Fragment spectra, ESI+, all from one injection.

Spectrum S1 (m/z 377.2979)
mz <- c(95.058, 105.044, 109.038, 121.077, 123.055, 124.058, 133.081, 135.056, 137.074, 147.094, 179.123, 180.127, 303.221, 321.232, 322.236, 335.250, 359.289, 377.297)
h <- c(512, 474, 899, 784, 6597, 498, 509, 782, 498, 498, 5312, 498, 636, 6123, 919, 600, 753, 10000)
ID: Low-mass fragments fit 123.055 C6H7N2O+. RT = 8.1 min

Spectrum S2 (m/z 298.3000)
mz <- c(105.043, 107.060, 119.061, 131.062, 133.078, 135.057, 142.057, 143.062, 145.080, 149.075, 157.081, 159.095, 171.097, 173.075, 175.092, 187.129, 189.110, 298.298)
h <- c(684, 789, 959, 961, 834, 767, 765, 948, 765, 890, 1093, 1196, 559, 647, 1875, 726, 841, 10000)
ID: No confident match or formula. RT = 8.1 min

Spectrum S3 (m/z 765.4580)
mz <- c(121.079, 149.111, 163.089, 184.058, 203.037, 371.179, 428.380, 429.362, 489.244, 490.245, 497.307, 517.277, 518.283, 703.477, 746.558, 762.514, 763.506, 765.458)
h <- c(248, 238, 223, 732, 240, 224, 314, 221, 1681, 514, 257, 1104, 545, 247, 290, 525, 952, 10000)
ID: Unknown. RT = 8.2 min

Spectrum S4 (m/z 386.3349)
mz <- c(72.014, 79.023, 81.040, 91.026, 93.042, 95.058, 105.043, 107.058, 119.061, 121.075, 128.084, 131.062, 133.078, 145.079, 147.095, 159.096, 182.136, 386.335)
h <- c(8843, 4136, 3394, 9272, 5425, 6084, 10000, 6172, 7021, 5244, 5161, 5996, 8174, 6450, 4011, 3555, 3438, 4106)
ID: Low-mass fragments fit 119.061 C7H7N2+. RT = 8.4 min

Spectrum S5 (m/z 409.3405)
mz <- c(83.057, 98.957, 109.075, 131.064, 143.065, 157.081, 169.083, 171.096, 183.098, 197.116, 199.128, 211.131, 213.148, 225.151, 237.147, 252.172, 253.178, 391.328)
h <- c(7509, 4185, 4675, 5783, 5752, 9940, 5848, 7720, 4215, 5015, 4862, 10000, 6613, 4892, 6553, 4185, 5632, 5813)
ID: Losses from the precursor: H2O to 391.328. Low-mass fragments fit 109.075 C6H9N2+. RT = 8.6 min

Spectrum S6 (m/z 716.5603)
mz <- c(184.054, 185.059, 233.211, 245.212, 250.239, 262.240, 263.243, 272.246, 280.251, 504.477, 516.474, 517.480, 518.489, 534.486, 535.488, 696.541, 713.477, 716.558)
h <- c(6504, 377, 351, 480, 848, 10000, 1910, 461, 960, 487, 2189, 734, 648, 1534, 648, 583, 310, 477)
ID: Best ion formula, uncertain: C40H76NO9+. What was isolated is the M+2 isotope of that ion. RT = 9.0 min

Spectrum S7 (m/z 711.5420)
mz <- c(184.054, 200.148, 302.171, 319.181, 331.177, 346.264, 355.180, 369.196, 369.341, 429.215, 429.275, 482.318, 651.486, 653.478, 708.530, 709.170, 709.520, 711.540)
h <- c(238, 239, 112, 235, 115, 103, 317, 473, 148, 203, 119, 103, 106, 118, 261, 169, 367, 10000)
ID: No annotation. RT = 9.8 min

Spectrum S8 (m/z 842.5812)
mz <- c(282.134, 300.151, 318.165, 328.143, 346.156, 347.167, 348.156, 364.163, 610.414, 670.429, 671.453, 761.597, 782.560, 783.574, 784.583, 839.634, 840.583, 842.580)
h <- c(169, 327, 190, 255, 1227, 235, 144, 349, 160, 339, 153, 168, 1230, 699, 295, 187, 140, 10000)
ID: Losses from the precursor: C2H4O2 to 782.560. RT = 10.2 min

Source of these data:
Source: Sarcophyton trocheliophorum
Acquired on: maXis
Run details: method: C18 reverse phase, ESI positive, maXis; extract: dichloromethane-methanol (1:1); material: soft coral crude extract; latitude and longitude as deposited: 7.70 N, 134.56 E
Data set: Sarcophyton coral samples from Palau
